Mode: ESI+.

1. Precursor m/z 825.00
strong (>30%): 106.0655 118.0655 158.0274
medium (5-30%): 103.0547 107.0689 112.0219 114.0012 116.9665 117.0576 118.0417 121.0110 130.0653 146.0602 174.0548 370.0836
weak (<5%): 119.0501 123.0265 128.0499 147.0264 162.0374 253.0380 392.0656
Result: Fragments with one fitting formula: 130.0653 C9H8N+, 118.0655 C8H8N+, 106.0655 C7H8N+, 103.0547 C8H7+. Retention 142 s.

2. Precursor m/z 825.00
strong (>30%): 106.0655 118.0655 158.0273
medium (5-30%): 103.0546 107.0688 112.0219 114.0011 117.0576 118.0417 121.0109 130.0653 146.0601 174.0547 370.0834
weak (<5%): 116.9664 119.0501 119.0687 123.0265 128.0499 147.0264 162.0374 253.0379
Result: Fragments with one fitting formula: 130.0653 C9H8N+, 118.0655 C8H8N+, 106.0655 C7H8N+, 103.0546 C8H7+. Retention 142 s.

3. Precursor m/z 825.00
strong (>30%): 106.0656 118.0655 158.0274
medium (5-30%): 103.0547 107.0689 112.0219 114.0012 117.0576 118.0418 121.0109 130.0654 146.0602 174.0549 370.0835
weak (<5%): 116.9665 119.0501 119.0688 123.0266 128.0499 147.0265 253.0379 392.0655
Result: Fragments with one fitting formula: 130.0654 C9H8N+, 118.0655 C8H8N+, 106.0656 C7H8N+, 103.0547 C8H7+. Retention 142 s.

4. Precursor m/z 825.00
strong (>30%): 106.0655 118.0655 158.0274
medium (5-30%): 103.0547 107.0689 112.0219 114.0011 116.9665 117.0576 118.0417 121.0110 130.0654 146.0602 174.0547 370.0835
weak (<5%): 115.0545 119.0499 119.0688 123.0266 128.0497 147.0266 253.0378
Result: Fragments with one fitting formula: 130.0654 C9H8N+, 118.0655 C8H8N+, 106.0655 C7H8N+, 103.0547 C8H7+. Retention 143 s.

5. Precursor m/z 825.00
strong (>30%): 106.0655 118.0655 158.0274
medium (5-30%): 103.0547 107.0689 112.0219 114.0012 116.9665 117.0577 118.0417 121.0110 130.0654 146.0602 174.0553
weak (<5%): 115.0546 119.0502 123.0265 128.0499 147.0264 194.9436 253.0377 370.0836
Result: Fragments with one fitting formula: 130.0654 C9H8N+, 118.0655 C8H8N+, 106.0655 C7H8N+, 103.0547 C8H7+. Retention 143 s.

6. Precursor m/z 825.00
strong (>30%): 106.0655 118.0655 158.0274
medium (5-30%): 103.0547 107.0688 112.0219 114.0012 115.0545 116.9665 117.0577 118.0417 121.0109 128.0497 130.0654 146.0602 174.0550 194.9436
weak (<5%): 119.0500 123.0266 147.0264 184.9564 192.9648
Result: Fragments with one fitting formula: 130.0654 C9H8N+, 128.0497 C9H6N+, 118.0655 C8H8N+, 115.0545 C9H7+, 106.0655 C7H8N+, 103.0547 C8H7+. Retention 143 s.

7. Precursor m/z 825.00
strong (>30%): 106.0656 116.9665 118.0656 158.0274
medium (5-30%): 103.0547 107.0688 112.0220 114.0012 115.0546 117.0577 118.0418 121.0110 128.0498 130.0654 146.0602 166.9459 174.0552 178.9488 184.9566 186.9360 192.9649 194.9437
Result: Fragments with one fitting formula: 130.0654 C9H8N+, 128.0498 C9H6N+, 118.0656 C8H8N+, 115.0546 C9H7+, 106.0656 C7H8N+, 103.0547 C8H7+. Retention 143 s.

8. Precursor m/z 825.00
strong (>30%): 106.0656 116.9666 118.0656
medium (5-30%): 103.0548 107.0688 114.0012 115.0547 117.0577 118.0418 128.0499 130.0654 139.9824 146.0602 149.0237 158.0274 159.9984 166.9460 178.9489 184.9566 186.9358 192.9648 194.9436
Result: Fragments with one fitting formula: 130.0654 C9H8N+, 128.0499 C9H6N+, 118.0656 C8H8N+, 115.0547 C9H7+, 106.0656 C7H8N+, 103.0548 C8H7+. Retention 144 s.

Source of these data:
Mass spectrometer: Q Exactive HF
Preparation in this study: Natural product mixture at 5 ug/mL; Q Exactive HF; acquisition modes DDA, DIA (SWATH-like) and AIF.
Material: mixture of natural product standards
Run type: standard
Dose: 5 ug/mL
Method: all-ion fragmentation (AIF), Q Exactive HF
Project: DDA, DIA and AIF comparison of a mixture of Natural Products.
Tags: DDA MS/MS, DIA, AIF, Natural Products
